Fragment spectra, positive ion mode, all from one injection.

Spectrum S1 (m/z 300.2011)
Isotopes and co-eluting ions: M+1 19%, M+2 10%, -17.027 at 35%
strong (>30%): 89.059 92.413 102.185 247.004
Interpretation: Tentative composition C12H30NO7+. This scan alone may not settle the call. Much of the strong signal is not assigned to this ion. Eluted at 270 s. CE 50.

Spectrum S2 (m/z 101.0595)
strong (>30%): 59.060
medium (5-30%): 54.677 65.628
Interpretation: Ion formula C5H9O2+; adduct and structure open. This scan alone may not settle the call. Much of the strong signal is not assigned to this ion. The spectrum may be mixed. Eluted at 270 s. CE 50.

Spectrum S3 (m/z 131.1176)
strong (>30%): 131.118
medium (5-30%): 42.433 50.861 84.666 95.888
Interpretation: Ion formula C6H15N2O+; adduct and structure open. This scan alone may not settle the call. The spectrum may be mixed. Eluted at 269 s. CE 50.

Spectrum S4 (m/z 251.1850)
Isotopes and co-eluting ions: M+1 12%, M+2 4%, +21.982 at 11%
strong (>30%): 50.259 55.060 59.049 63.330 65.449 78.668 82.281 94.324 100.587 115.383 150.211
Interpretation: Ion formula C12H27O5+; adduct and structure open. This scan alone may not settle the call. Much of the strong signal is not assigned to this ion. Eluted at 271 s. CE 50.

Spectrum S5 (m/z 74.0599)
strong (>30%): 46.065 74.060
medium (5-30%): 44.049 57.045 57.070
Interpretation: Mass differences fit CO to 46.065. Main product ions: 46.065 C2H8N+, 44.049 C2H6N+. C3H8NO+; most likely C3H7NO as [M+H]+. No structure assigned. Likely class: Carboxylic acids and derivatives. Estimated probability 0.98. The spectrum may be mixed. Eluted at 267 s. CE 50.
Ranked candidates for C3H7NO [M+H]+: Dimethylformamide, CN(C)C=O 0.38; N-Methylacetamide, CNC(C)=O 0.10; Propanamide, CCC(N)=O 0.03; 2-methyloxiran-2-amine, CC1(N)CO1 0.03; other 0.46

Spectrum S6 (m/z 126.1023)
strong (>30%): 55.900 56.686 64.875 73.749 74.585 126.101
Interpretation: Tentative composition C6H12N3+. Another ion of the same compound would help confirm this. Much of the strong signal is not assigned to this ion. The spectrum may be mixed. Eluted at 270 s. CE 50.

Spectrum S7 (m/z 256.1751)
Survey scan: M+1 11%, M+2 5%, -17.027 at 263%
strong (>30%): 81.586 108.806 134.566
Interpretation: Ion formula C10H26NO6+; adduct and structure open. Another ion of the same compound would help confirm this. Much of the strong signal is not assigned to this ion. Eluted at 268 s. CE 50.

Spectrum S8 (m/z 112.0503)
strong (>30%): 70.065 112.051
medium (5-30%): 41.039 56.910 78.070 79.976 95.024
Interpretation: Mass differences fit NH3 to 95.024. Fragments: 95.024 C4H3N2O+, 41.039 C3H5+. Tentative composition C4H6N3O+. The spectrum may be mixed. Eluted at 267 s. CE 50.

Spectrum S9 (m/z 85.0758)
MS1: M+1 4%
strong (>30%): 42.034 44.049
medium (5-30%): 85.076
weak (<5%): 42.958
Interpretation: Main product ions: 44.049 C2H6N+, 42.034 C2H4N+. Tentative composition C4H9N2+. Estimated probability 0.80. Eluted at 268 s. CE 50.

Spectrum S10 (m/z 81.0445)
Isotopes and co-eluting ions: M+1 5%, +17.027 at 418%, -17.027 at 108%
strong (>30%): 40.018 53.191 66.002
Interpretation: Ion formula C4H5N2+; adduct and structure open. This scan alone may not settle the call. Eluted at 270 s. CE 50.

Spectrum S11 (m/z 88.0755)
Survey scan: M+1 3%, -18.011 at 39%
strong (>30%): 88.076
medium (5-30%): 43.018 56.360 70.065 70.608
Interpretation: Mass differences fit H2O to 70.065, C2H7N to 43.018. Fragments: 70.065 C4H8N+, 43.018 C2H3O+. C4H10NO+; most likely C4H9NO as [M+H]+. No structure assigned. Estimated probability 0.88. Eluted at 269 s. CE 50.
Ranked candidates for C4H9NO [M+H]+: Dimethylacetamide, CC(=O)N(C)C 0.12; 3-aminobutan-2-one, CC(=O)C(C)N 0.07; pyrrolidin-3-ol, OC1CCNC1 0.04; 2-(1-Aziridinyl)ethanol, OCCN1CC1 0.03; other 0.74

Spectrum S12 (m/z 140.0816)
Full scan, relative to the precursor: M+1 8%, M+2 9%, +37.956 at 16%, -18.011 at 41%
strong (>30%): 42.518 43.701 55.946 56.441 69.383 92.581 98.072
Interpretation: Mass differences fit C2H2O to 98.072. Ion formula C6H10N3O+; adduct and structure open. This scan alone may not settle the call. Much of the strong signal is not assigned to this ion. Eluted at 270 s. CE 50.

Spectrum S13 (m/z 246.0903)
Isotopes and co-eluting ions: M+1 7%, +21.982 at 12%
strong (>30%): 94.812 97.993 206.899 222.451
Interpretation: Tentative composition C9H16N3O3S+. This scan alone may not settle the call. Much of the strong signal is not assigned to this ion. Eluted at 269 s. CE 50.

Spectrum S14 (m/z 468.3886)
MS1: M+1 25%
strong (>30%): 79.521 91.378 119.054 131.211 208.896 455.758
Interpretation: Tentative composition C24H54NO7+. This scan alone may not settle the call. Much of the strong signal is not assigned to this ion. Eluted at 268 s. CE 50.

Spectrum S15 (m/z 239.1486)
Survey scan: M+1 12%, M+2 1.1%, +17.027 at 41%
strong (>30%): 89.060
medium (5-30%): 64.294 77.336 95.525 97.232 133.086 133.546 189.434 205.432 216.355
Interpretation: Ion formula C10H23O6+; adduct and structure open. This scan alone may not settle the call. Estimated probability 0.96. Eluted at 271 s. CE 50.
Ranked candidates for C10H22O6 [M+H]+: pentaethylene glycol, OCCOCCOCCOCCOCCO 0.43; other 0.57

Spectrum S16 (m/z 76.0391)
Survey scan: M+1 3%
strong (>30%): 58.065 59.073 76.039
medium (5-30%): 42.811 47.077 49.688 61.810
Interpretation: Tentative composition C2H6NO2+. Much of the strong signal is not assigned to this ion. Eluted at 269 s. CE 50.

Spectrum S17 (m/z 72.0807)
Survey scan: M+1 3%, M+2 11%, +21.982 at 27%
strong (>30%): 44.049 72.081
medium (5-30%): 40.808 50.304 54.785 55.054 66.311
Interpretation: Mass differences fit NH3 to 55.054, C2H4 to 44.049. Fragments: 55.054 C4H7+, 44.049 C2H6N+. C4H10N+; most likely C4H9N as [M+H]+. No structure assigned. Eluted at 271 s. CE 50.

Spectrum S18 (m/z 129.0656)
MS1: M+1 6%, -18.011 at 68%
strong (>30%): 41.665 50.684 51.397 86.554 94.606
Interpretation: Ion formula C5H9N2O2+; adduct and structure open. This scan alone may not settle the call. Much of the strong signal is not assigned to this ion. Eluted at 267 s. CE 50.

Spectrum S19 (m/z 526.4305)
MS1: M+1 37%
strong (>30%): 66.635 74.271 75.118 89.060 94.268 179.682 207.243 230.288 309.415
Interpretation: Tentative composition C27H60NO8+. This scan alone may not settle the call. Much of the strong signal is not assigned to this ion. Eluted at 269 s. CE 50.

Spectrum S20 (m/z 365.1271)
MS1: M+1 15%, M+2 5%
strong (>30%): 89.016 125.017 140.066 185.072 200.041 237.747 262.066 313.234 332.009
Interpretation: C16H21N4O4S+; most likely C16H20N4O4S as [M+H]+. No structure assigned. This scan alone may not settle the call. Estimated probability 0.82. Eluted at 268 s. CE 50.
Ranked candidates for C16H20N4O4S [M+H]+: Hydroxytorasemide, CC(C)NC(=O)NS(=O)(=O)c1cnccc1Nc1cccc(CO)c1 0.22; 4'-hydroxy torasemide, Cc1cc(Nc2ccncc2S(=O)(=O)NC(=O)NC(C)C)ccc1O 0.15; other 0.63

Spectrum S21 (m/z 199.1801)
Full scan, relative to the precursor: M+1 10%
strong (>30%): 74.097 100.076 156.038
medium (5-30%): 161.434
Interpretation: Fragment formulas: 100.076 C5H10NO+, 74.097 C4H12N+. C11H23N2O+; most likely C11H22N2O as [M+H]+. No structure assigned. Estimated probability 0.90. Eluted at 268 s. CE 50.
Ranked candidates for C11H22N2O [M+H]+: 3-cyclohexyl-1,1-diethylurea, CCN(CC)C(=O)NC1CCCCC1 0.37; other 0.63

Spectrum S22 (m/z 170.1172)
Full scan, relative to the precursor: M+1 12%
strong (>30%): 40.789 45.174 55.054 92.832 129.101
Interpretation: Ion formula C9H16NO2+; adduct and structure open. This scan alone may not settle the call. Much of the strong signal is not assigned to this ion. Eluted at 270 s. CE 50.

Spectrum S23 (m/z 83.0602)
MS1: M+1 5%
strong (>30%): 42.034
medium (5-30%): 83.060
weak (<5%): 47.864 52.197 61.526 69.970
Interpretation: Ion formula C4H7N2+; adduct and structure open. This scan alone may not settle the call. Estimated probability 0.97. Eluted at 268 s. CE 50.

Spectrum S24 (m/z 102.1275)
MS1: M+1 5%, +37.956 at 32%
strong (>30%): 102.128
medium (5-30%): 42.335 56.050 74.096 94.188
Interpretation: Mass differences fit C2H4 to 74.096. Ion formula C6H16N+; adduct and structure open. This scan alone may not settle the call. Eluted at 268 s. CE 50.

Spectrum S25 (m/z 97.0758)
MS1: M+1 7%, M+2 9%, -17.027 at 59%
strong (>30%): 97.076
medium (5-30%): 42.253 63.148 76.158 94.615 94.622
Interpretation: Ion formula C5H9N2+; adduct and structure open. This scan alone may not settle the call. Eluted at 270 s. CE 50.

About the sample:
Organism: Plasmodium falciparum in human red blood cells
Acquired on: Thermo Orbitrap Exploris 240
Sample: dose: 41 µM; time: 8 h; strain: PfD7-GFP; health: infected; material: red blood cells; chromatography: HILIC; Atlantis Premier BEH Z-HILIC (100 x 2.1mm, 1.7um)
Data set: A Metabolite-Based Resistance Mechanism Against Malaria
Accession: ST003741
